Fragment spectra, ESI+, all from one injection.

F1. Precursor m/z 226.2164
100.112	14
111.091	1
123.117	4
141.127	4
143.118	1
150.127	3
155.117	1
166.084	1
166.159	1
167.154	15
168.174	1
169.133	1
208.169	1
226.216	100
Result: Best ion formula, uncertain: C14H28NO+. The call may need more than this one scan. RT = 2709 s.
Peak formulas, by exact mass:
  226.216 = precursor
  168.174 = C11H22N+
  166.159 = C11H20N+
  141.127 = C9H17O+
  123.117 = C9H15+
  100.112 = C6H14N+

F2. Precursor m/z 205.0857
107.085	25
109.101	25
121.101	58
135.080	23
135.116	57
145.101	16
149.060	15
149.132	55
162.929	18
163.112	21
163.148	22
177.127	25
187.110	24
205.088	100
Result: Composition C12H13O3+; not identified further. RT = 2720 s

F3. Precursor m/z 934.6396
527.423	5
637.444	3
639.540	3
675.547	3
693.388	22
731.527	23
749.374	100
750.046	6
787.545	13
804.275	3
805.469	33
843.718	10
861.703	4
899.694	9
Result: Best ion formula, uncertain: C56H88NO10+. This scan alone may not settle the call. Much of the strong signal is not assigned to this ion. RT = 2722 s

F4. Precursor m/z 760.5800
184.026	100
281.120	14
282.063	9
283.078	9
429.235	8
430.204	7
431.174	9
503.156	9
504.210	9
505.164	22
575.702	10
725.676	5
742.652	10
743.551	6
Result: Best ion formula, uncertain: C42H83NO8P+. This scan alone may not settle the call. Much of the strong signal is not assigned to this ion. RT = 2735 s

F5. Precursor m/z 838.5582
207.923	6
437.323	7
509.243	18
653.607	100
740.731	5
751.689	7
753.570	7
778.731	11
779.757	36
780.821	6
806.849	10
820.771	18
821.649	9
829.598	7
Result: Composition C46H81NO10P+; not identified further. This scan alone may not settle the call. RT = 2747 s

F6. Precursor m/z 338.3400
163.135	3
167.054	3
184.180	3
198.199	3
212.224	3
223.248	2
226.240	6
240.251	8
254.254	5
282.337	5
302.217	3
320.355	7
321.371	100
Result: Best ion formula, uncertain: C22H44NO+. This scan alone may not settle the call. Much of the strong signal is not assigned to this ion. RT = 2758 s

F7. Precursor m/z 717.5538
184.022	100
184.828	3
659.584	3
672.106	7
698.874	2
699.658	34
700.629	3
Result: Best ion formula, uncertain: C39H78N2O7P+. This scan alone may not settle the call. Much of the strong signal is not assigned to this ion. RT = 2768 s

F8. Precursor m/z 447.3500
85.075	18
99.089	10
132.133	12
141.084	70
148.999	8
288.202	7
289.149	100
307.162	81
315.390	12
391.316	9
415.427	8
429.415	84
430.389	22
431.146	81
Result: By mass alone: 85.075 C4H9N2+. RT = 2775 s

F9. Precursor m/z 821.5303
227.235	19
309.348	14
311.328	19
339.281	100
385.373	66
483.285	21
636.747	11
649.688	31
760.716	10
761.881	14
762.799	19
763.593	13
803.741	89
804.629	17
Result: Composition C46H78O10P+; not identified further. This scan alone may not settle the call. Much of the strong signal is not assigned to this ion. RT = 2779 s

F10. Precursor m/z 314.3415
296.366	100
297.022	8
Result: Best ion formula, uncertain: C20H44NO+. Much of the strong signal is not assigned to this ion. RT = 2780 s

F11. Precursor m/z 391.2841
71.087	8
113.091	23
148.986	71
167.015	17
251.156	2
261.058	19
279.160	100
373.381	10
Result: Best ion formula, uncertain: C24H39O4+. This scan alone may not settle the call. Much of the strong signal is not assigned to this ion. RT = 2781 s

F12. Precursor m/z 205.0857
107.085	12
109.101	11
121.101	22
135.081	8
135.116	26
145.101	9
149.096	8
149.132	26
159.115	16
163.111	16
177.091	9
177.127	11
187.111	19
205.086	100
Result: Composition C12H13O3+; not identified further. This scan alone may not settle the call. RT = 2782 s

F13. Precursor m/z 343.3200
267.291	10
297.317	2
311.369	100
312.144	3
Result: Best ion formula, uncertain: C21H43O3+. Much of the strong signal is not assigned to this ion. RT = 2784 s

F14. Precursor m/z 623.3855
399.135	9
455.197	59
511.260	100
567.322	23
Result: Losses from the precursor: C4H8 to 567.322. Candidate ion formulas, none certain: C45H51O2+ 0.16. RT = 2789 s

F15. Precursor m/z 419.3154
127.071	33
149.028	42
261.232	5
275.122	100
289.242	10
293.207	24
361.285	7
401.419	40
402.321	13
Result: Composition C26H43O4+; not identified further. This scan alone may not settle the call. RT = 2792 s

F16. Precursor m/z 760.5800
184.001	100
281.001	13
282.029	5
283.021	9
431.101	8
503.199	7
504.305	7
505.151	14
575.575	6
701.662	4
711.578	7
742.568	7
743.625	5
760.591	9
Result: Best ion formula, uncertain: C42H83NO8P+. This scan alone may not settle the call. RT = 2802 s.
Peak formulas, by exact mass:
  760.591 = precursor
  575.575 = C39H75O2+
  504.305 = C25H47NO7P+
  184.001 = C3H7NO6P+

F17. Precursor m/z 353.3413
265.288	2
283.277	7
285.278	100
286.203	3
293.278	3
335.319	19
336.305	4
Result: Likely formula C23H44O2 ([M+H]+, ion C23H45O2+). This scan alone may not settle the call. RT = 2805 s.
Peak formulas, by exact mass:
  285.278 = C18H37O2+

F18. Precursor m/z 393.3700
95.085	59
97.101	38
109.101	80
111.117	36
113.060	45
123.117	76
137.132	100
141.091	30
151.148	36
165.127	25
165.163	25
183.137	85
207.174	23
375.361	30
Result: Best ion formula, uncertain: C26H49O2+. RT = 2809 s.
Peak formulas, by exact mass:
  375.361 = C26H47O+
  207.174 = C14H23O+
  183.137 = C11H19O2+
  165.163 = C12H21+
  165.127 = C11H17O+
  151.148 = C11H19+
  141.091 = C8H13O2+
  137.132 = C10H17+
  123.117 = C9H15+
  113.060 = C6H9O2+
  111.117 = C8H15+
  109.101 = C8H13+
  97.101 = C7H13+
  95.085 = C7H11+

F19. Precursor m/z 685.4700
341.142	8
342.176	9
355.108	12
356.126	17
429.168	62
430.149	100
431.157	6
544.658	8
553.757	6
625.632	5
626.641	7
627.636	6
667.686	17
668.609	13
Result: Likely siloxane background ion. This scan alone may not settle the call. RT = 2817 s

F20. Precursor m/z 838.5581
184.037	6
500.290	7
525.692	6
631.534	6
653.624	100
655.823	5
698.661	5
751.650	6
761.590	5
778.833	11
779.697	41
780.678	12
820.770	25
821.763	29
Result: Best ion formula, uncertain: C46H81NO10P+. RT = 2820 s

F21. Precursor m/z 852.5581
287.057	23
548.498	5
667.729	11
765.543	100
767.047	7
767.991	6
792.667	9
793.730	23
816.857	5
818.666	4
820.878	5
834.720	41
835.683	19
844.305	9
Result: Best ion formula, uncertain: C43H83NO13P+. Another ion of the same compound would help confirm this. RT = 2822 s

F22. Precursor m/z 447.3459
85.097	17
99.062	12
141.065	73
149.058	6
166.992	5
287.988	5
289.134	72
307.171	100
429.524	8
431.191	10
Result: Best ion formula, uncertain: C28H47O4+. This scan alone may not settle the call. Much of the strong signal is not assigned to this ion. RT = 2839 s

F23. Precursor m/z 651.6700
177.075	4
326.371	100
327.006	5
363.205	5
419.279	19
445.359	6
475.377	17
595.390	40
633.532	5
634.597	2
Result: Best ion formula, uncertain: C42H87N2O2+. This scan alone may not settle the call. Much of the strong signal is not assigned to this ion. RT = 2841 s

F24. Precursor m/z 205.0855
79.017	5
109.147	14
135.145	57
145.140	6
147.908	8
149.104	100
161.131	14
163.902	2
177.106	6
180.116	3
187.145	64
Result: Best ion formula, uncertain: C12H13O3+. This scan alone may not settle the call. Much of the strong signal is not assigned to this ion. RT = 2850 s

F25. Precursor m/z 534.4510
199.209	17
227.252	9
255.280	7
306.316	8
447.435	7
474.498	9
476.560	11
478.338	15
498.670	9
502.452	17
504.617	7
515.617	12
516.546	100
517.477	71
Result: Best ion formula, uncertain: C33H60NO4+. This scan alone may not settle the call. RT = 2864 s

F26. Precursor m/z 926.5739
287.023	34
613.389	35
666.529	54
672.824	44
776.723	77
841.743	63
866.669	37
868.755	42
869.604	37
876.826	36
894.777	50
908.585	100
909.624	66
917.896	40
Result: Best ion formula, uncertain: C49H85NO13P+. Much of the strong signal is not assigned to this ion. RT = 2867 s

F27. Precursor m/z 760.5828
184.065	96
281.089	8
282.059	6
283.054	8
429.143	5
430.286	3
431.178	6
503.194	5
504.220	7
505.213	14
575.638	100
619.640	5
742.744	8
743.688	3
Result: A weak lead: PC 34:1, C42H82NO8P, [M+H]+. RT = 2868 s

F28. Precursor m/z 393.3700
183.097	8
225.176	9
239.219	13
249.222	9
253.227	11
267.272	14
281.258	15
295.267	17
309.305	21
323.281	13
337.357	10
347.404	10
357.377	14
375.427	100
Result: Best ion formula, uncertain: C26H49O2+. This scan alone may not settle the call. Much of the strong signal is not assigned to this ion. RT = 2871 s

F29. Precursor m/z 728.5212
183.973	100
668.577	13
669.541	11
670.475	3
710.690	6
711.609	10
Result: Best ion formula, uncertain: C40H75NO8P+. This scan alone may not settle the call. Much of the strong signal is not assigned to this ion. RT = 2880 s

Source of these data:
Species: Homo sapiens
Instrument: LTQ Orbitrap Velos
Method: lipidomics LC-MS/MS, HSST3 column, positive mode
Material: primary lung fibroblasts
Treatment: icMERS-CoV infection
Time: 12 h
Project: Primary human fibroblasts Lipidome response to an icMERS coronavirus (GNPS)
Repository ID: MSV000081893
